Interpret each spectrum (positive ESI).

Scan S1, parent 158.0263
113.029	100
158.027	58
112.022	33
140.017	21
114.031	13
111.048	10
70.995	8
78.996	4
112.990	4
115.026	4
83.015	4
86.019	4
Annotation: Likely Cc1ncsc1CC(=O)O (C6H7NO2S, [M+H]+). Confidence 0.74. tR 37 s.
Structure candidates for C6H7NO2S [M+H]+, most likely first: Cc1ncsc1CC(=O)O 0.74; not listed 0.26
Peaks: 158.027: C6H8NO2S+ precursor; 112.022: C5H6NS+ (CH2O2 lost); 70.995: C3H3S+ (C3H5NO2 lost)

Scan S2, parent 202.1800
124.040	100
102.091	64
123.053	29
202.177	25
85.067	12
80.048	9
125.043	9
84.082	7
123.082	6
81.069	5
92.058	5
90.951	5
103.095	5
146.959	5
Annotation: Ion formula probably C11H24NO2+. This scan alone may not settle the call. Much of the strong signal is not assigned to this ion. tR 20 s.

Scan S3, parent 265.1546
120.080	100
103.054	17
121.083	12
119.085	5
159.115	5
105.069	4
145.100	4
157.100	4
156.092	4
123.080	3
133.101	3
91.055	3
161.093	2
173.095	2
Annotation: [M+H]+ of C14H20N2O3; a weak lead is Phenylalanylvaline, CC(C)C(NC(=O)C(N)Cc1ccccc1)C(=O)O or something close to it. Class: Carboxylic acids and derivatives. Confidence 0.63. tR 172 s.
Structure candidates for C14H20N2O3 [M+H]+, most likely first: Phenylalanylvaline, CC(C)C(NC(=O)C(N)Cc1ccccc1)C(=O)O 0.63; not listed 0.37
Peaks: 120.080: C8H10N+ (C6H11NO3 lost); 119.085: C9H11+ (C5H10N2O3 lost); 105.069: C8H9+ (C6H12N2O3 lost); 103.054: C8H7+ (C6H14N2O3 lost)

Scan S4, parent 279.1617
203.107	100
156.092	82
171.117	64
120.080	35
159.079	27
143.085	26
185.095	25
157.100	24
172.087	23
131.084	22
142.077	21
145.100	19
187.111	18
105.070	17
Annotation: By mass alone: 171.117 C13H15+, 145.100 C11H13+, 105.070 C8H9+. tR 163 s.

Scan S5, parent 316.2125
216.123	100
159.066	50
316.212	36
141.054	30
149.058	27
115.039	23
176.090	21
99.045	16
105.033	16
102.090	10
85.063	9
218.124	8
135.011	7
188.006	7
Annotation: Tentatively COC(=O)CCC(=O)OCCN1C(C)(C)CC(O)CC1(C)C (C16H29NO5, [M+H]+). Confidence 0.69. tR 90 s.
Structure candidates for C16H29NO5 [M+H]+, most likely first: COC(=O)CCC(=O)OCCN1C(C)(C)CC(O)CC1(C)C 0.69; C=C(CC(=O)OC)OOCCN1C(C)(C)CC(O)CC1(C)C 0.03; not listed 0.28
Peaks: 316.212: C16H30NO5+ precursor; 216.123: C10H18NO4+ (C6H12O lost); 176.090: C7H14NO4+ (C9H16O lost); 159.066: C7H11O4+ (C9H19NO lost); 149.058: C9H9O2+ (C7H21NO3 lost); 141.054: C7H9O3+ (C9H21NO2 lost); 115.039: C5H7O3+; 105.033: C7H5O+; 102.090: C5H12NO+; 99.045: C5H7O2+; 85.063: C5H9O+

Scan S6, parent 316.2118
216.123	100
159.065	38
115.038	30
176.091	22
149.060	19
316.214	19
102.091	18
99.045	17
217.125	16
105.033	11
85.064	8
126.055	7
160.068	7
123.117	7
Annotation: Tentatively COC(=O)CCC(=O)OCCN1C(C)(C)CC(O)CC1(C)C (C16H29NO5, [M+H]+). Confidence 0.52. tR 93 s.
Structure candidates for C16H29NO5 [M+H]+, most likely first: COC(=O)CCC(=O)OCCN1C(C)(C)CC(O)CC1(C)C 0.52; C=C(CC(=O)OC)OOCCN1C(C)(C)CC(O)CC1(C)C 0.06; COC(=O)CCC(=O)OCCN1C(C)(C)CCC(O)C1(C)C 0.03; not listed 0.39
Peaks: 316.214: C16H30NO5+ precursor; 216.123: C10H18NO4+ (C6H12O lost); 176.091: C7H14NO4+ (C9H16O lost); 159.065: C7H11O4+ (C9H19NO lost); 149.060: C9H9O2+ (C7H21NO3 lost); 126.055: C6H8NO2+ (C10H22O3 lost); 123.117: C9H15+ (C7H15NO5 lost); 115.038: C5H7O3+; 105.033: C7H5O+; 102.091: C5H12NO+; 99.045: C5H7O2+; 85.064: C5H9O+

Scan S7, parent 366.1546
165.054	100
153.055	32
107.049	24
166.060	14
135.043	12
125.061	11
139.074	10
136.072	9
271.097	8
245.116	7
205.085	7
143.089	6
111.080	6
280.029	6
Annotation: C18H24NO7+; most likely C18H20O7 as [M+NH4]+. No structure assigned. Confidence 0.85. tR 156 s.
Structure candidates, most likely first: COC1(C)C(O)C(=O)C(C)=C2Oc3c(C)c(O)cc(C)c3C(=O)OC21 as [M+NH4]+ 0.14; COC1(C)C(O)C(O)=C(C)C(=O)C1Oc1c(C)c(O)cc(C)c1C(N)=O as [M+H]+ (in silico) 0.05; Roseopurpurin C, COC1(C)C(O)C(=O)C(C)=C2OC(=O)c3c(C)cc(O)c(C)c3OC21 as [M+NH4]+ 0.05; not listed 0.76
Peaks: 271.097: C16H15O4+ (C2H9NO3 lost); 245.116: C15H17O3+ (C3H7NO4 lost); 205.085: C12H13O3+ (C6H11NO4 lost); 165.054: C9H9O3+; 153.055: C8H9O3+; 135.043: C8H7O2+; 111.080: C7H11O+; 107.049: C7H7O+

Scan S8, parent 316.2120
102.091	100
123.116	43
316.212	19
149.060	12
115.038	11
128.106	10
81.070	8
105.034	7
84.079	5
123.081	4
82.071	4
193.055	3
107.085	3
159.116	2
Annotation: C16H30NO5+; most likely C16H29NO5 as [M+H]+. No structure assigned. Class: Fatty Acyls. Confidence 0.87. tR 134 s.
Structure candidates for C16H29NO5 [M+H]+, most likely first: COC(=O)CCC(=O)OCCN1C(C)(C)CC(O)CC1(C)C 0.21; COC(=O)CCC(=O)OC1CC(C)(C)N(CCO)C(C)(C)C1 (in silico) 0.06; not listed 0.73
Peaks: 316.212: C16H30NO5+ precursor; 149.060: C9H9O2+ (C7H21NO3 lost); 128.106: C7H14NO+ (C9H16O4 lost); 123.116: C9H15+ (C7H15NO5 lost); 115.038: C5H7O3+; 105.034: C7H5O+; 102.091: C5H12NO+; 84.079: C5H10N+; 81.070: C6H9+

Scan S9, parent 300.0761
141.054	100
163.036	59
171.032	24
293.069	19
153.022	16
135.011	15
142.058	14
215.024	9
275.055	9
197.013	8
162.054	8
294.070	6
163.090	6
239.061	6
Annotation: Precursor loses C5H7NO3 to 171.032. tR 79 s.

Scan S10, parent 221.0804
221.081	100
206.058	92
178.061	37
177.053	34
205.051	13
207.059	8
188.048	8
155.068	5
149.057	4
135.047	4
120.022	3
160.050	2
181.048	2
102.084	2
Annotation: Likely Eugenitin, COc1cc2oc(C)cc(=O)c2c(O)c1C or a close isomer (C12H12O4, [M+H]+). Confidence 0.78. tR 1 s.
Structure candidates for C12H12O4 [M+H]+, most likely first: Eugenitin, COc1cc2oc(C)cc(=O)c2c(O)c1C 0.31; 2,6-dimethyl-5-methoxyl-7-hydroxylchromone, COc1c(C)c(O)cc2oc(C)cc(=O)c12 0.06; Isoeugenitin, COc1cc(O)c2c(=O)cc(C)oc2c1C 0.04; not listed 0.59
Peaks: 221.081: C12H13O4+ precursor; 205.051: C11H9O4+ (CH4 lost)

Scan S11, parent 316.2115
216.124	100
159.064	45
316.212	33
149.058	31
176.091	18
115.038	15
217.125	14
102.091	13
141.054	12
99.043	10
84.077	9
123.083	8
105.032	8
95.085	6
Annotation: [M+H]+ of C16H29NO5; a weak lead is COC(=O)CCC(=O)OCCN1C(C)(C)CC(O)CC1(C)C or something close to it. Confidence 0.52. tR 91 s.
Structure candidates for C16H29NO5 [M+H]+, most likely first: COC(=O)CCC(=O)OCCN1C(C)(C)CC(O)CC1(C)C 0.41; C=C(CC(=O)OC)OOCCN1C(C)(C)CC(O)CC1(C)C 0.07; COC(=O)CCC(=O)OCCN1C(C)(C)CCC(O)C1(C)C 0.05; not listed 0.47
Peaks: 316.212: C16H30NO5+ precursor; 216.124: C10H18NO4+ (C6H12O lost); 176.091: C7H14NO4+ (C9H16O lost); 159.064: C7H11O4+ (C9H19NO lost); 149.058: C9H9O2+ (C7H21NO3 lost); 141.054: C7H9O3+ (C9H21NO2 lost); 115.038: C5H7O3+; 102.091: C5H12NO+; 99.043: C5H7O2+; 95.085: C7H11+

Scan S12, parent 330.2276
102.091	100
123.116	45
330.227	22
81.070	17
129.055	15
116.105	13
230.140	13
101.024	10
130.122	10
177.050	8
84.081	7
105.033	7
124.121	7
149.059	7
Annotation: C17H32NO5+; most likely C17H31NO5 as [M+H]+. No structure assigned. Confidence 0.75. tR 152 s.
Structure candidates for C17H31NO5 [M+H]+, most likely first: CCOC(=O)CCC(=O)OC1CC(C)(C)N(CCO)C(C)(C)C1 (in silico) 0.19; not listed 0.81
Peaks: 330.227: C17H32NO5+ precursor; 230.140: C11H20NO4+ (C6H12O lost); 149.059: C9H9O2+ (C8H23NO3 lost); 130.122: C7H16NO+; 129.055: C6H9O3+; 123.116: C9H15+; 116.105: C6H14NO+; 105.033: C7H5O+; 102.091: C5H12NO+; 101.024: C4H5O3+; 84.081: C5H10N+; 81.070: C6H9+

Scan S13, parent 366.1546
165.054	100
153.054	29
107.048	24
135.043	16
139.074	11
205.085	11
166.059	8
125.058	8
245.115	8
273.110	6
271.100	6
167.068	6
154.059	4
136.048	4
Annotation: C18H24NO7+; most likely C18H20O7 as [M+NH4]+. No structure assigned. Confidence 0.88. tR 152 s.
Structure candidates, most likely first: COC1(C)C(O)C(=O)C(C)=C2Oc3c(C)c(O)cc(C)c3C(=O)OC21 as [M+NH4]+ 0.14; COC1(C)C(O)C(O)=C(C)C(=O)C1Oc1c(C)c(O)cc(C)c1C(N)=O as [M+H]+ (in silico) 0.05; Roseopurpurin C, COC1(C)C(O)C(=O)C(C)=C2OC(=O)c3c(C)cc(O)c(C)c3OC21 as [M+NH4]+ 0.05; not listed 0.76
Peaks: 273.110: C16H17O4+ (C2H7NO3 lost); 245.115: C15H17O3+ (C3H7NO4 lost); 205.085: C12H13O3+ (C6H11NO4 lost); 167.068: C9H11O3+ (C9H13NO4 lost); 165.054: C9H9O3+; 153.054: C8H9O3+; 139.074: C8H11O2+; 135.043: C8H7O2+; 125.058: C7H9O2+; 107.048: C7H7O+

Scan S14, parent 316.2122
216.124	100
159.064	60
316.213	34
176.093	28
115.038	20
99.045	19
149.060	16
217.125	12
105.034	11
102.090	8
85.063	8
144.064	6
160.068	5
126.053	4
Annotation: Tentatively COC(=O)CCC(=O)OCCN1C(C)(C)CC(O)CC1(C)C (C16H29NO5, [M+H]+). Confidence 0.53. tR 97 s.
Structure candidates for C16H29NO5 [M+H]+, most likely first: COC(=O)CCC(=O)OCCN1C(C)(C)CC(O)CC1(C)C 0.53; C=C(CC(=O)OC)OOCCN1C(C)(C)CC(O)CC1(C)C 0.06; COC(=O)CCC(=O)OCCN1C(C)(C)CCC(O)C1(C)C 0.03; not listed 0.38
Peaks: 316.213: C16H30NO5+ precursor; 216.124: C10H18NO4+ (C6H12O lost); 176.093: C7H14NO4+ (C9H16O lost); 159.064: C7H11O4+ (C9H19NO lost); 149.060: C9H9O2+ (C7H21NO3 lost); 144.064: C6H10NO3+ (C10H20O2 lost); 115.038: C5H7O3+; 105.034: C7H5O+; 102.090: C5H12NO+; 99.045: C5H7O2+

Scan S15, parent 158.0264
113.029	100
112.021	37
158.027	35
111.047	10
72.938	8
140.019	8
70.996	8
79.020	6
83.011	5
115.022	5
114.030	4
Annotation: Likely Cc1ncsc1CC(=O)O (C6H7NO2S, [M+H]+). Confidence 0.74. tR 33 s.
Structure candidates for C6H7NO2S [M+H]+, most likely first: Cc1ncsc1CC(=O)O 0.74; not listed 0.26
Peaks: 158.027: C6H8NO2S+ precursor; 115.022: C5H7OS+ (HNCO lost); 112.021: C5H6NS+ (CH2O2 lost); 70.996: C3H3S+ (C3H5NO2 lost)

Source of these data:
Listed for the study as a whole: Acremonium antarcticum, Acremonium blochii, Acremonium furcatum, Acremonium persicinum
Mass spectrometer: impact HD
Preparation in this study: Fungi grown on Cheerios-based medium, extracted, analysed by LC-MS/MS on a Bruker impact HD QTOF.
Method: LC-MS/MS, Bruker impact HD
Medium: Cheerios-based medium
Title: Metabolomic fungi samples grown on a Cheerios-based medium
